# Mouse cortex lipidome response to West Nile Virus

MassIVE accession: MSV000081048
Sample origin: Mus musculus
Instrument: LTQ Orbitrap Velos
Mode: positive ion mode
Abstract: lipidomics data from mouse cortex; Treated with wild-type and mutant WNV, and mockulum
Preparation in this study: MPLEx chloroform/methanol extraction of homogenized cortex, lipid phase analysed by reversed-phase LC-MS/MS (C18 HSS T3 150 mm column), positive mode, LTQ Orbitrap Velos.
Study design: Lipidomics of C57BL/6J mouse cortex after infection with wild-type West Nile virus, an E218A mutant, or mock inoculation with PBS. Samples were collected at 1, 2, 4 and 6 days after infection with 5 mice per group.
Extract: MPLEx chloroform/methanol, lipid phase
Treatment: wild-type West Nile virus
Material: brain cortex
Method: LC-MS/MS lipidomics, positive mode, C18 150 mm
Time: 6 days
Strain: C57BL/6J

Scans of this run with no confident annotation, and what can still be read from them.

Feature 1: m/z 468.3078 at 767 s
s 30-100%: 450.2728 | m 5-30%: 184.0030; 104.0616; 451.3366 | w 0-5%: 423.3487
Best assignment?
Composition C22H47NO7P+; not identified further. A better scan would help confirm this. Estimated probability 0.97.

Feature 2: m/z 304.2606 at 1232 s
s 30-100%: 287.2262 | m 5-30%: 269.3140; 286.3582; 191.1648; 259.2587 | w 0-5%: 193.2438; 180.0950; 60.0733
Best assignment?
Ion formula probably C20H34NO+. A better scan would help confirm this.

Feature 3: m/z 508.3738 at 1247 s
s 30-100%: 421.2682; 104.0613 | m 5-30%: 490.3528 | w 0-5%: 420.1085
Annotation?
Ion formula probably C26H55NO6P+.

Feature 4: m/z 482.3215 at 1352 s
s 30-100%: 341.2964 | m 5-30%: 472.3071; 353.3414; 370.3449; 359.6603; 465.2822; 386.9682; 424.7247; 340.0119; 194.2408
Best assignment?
Ranked ion formulas (unconfirmed): C23H49NO7P+ (33% of fragment height). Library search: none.

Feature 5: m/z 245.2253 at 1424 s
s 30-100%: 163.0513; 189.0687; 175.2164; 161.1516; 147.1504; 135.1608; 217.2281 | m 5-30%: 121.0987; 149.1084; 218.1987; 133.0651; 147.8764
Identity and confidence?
Ion formula probably C18H29+. Possibly formed in the source. Much of the strong signal is not assigned to this ion.

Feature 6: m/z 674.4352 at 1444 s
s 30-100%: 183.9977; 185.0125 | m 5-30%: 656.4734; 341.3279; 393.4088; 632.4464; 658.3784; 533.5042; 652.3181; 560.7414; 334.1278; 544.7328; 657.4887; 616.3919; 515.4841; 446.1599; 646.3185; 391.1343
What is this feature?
Ranked ion formulas (unconfirmed): C33H66NNaO9P+ (49% of fragment height). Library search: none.

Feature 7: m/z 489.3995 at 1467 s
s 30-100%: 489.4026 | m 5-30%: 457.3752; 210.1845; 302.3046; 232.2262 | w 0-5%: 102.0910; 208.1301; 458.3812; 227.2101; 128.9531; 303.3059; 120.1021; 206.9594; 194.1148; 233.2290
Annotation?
Losses from the precursor: CH4O to 457.3752. Small ions: 120.1021 C5H14NO2+, 102.0910 C5H12NO+. No confident formula. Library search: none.

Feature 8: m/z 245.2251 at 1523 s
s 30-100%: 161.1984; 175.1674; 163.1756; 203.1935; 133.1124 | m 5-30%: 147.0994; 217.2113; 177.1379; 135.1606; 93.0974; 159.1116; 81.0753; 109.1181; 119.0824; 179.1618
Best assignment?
Composition C18H29+; not identified further. A better scan would help confirm this. Much of the strong signal is not assigned to this ion.

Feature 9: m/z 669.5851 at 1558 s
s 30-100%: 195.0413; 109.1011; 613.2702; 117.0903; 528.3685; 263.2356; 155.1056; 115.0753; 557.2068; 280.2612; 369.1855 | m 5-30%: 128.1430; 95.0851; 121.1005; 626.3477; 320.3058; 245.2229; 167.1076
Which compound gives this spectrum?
Small ions: 128.1430 C8H18N+, 121.1005 C9H13+, 115.0753 C6H11O2+, 109.1011 C8H13+, 95.0851 C7H11+. No confident formula. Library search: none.

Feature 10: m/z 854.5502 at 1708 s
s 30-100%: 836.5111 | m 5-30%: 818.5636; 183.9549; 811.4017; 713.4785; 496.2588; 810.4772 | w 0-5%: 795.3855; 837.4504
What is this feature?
Ion formula probably C46H81NO11P+. Another ion of the same compound would help confirm this. Much of the strong signal is not assigned to this ion.

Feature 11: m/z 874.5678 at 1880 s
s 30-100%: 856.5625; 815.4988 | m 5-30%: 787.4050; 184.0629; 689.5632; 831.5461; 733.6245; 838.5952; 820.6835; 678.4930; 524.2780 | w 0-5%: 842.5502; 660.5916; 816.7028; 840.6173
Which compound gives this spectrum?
Losses from the precursor: H2O to 856.5625, C3H9N to 815.4988. No confident formula. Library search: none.

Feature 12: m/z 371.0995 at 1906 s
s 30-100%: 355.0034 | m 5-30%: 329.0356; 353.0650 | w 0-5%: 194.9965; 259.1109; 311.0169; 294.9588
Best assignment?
Likely siloxane background ion. A better scan would help confirm this. Estimated probability 0.93.

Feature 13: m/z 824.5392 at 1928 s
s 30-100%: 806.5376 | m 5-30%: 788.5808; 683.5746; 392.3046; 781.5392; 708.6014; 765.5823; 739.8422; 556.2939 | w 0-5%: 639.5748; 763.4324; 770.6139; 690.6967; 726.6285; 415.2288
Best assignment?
Composition C45H79NO10P+; not identified further. A better scan would help confirm this.

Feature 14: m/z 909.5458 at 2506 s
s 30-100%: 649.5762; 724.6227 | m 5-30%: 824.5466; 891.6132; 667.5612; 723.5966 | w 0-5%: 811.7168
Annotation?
Ion formula probably C49H82O13P+. A better scan would help confirm this.

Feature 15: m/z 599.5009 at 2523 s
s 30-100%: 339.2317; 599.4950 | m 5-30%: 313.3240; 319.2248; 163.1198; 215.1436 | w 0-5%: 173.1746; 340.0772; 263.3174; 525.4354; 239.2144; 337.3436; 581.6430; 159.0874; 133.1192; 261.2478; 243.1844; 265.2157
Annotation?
Ion formula probably C39H67O4+. Much of the strong signal is not assigned to this ion.
